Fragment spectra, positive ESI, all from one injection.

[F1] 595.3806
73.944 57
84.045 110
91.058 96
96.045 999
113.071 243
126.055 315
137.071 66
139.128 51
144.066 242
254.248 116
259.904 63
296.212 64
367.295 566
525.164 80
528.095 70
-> Fragments with one fitting formula: 126.055 C6H8NO2+, 113.071 C5H9N2O+, 96.045 C5H6NO+. Tentative formulas, best first: C29H51N6O7+, score 0.15. tR 8.6 min.

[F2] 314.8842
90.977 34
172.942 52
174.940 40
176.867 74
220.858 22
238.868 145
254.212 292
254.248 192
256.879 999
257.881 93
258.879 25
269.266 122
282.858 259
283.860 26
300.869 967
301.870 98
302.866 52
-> Likely inorganic or metal-containing ion. Estimated probability 0.80. tR 16.9 min.

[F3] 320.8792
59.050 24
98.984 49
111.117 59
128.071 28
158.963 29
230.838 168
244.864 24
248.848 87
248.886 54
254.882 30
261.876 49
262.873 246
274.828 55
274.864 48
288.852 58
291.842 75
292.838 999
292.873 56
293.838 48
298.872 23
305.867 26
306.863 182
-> Likely inorganic or metal-containing ion. Estimated probability 0.80. tR 10.4 min.

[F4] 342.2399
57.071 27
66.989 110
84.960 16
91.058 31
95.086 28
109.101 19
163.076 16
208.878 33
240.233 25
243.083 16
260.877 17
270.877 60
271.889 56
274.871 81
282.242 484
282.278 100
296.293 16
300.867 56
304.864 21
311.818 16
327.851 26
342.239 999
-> Fragments with one fitting formula: 95.086 C7H11+, 57.071 C4H9+. tR 16.1 min.

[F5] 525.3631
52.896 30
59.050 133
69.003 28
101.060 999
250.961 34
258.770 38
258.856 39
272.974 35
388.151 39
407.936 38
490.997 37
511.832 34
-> Ion formula C26H53O10+; adduct and structure open. A better scan would help confirm this. Estimated probability 0.92. tR 11.4 min.
Chance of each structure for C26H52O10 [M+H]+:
  CC(=O)OCCCOCCCOCCCOCCCOCCCOCCCOCCCOCCCO (0.23)
  CCCCCCCOCCOCCOCCOCCOCCOCCOCCOCCC(=O)OCC (0.03)
  something else (0.74)

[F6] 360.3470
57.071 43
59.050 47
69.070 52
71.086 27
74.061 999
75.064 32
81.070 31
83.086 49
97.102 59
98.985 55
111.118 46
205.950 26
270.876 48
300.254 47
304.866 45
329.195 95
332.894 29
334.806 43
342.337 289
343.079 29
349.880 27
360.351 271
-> Losses from the precursor: H2O to 342.337. Fragment formulas: 342.337 C21H44NO2+, 74.061 C3H8NO+. Ion C21H46NO3+, likely [M+H]+ of C21H45NO3; structure open. Estimated probability 0.89. tR 12.9 min.

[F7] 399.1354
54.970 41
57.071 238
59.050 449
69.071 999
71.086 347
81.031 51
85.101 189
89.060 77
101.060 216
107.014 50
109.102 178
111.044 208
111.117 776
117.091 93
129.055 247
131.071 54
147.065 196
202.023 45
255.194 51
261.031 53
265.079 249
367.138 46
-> Fragments with one fitting formula: 111.117 C8H15+, 71.086 C5H11+, 69.071 C5H9+. tR 9.4 min.

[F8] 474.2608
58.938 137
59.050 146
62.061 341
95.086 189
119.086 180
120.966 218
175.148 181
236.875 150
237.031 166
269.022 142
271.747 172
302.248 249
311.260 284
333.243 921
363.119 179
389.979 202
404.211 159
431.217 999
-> Losses from the precursor: C2H8NO4P to 333.243. Likely the lipid LPE 16:1 (C21H42NO7P, [M+Na]+). This ion alone may not settle the call. Estimated probability 0.79. tR 16.1 min.

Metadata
Organism: Bathymodiolus gladius
MS platform: Q Exactive
Preparation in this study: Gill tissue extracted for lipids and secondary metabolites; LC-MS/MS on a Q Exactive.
Sample: material: gill tissue
Dataset: Bathymodiolus comp
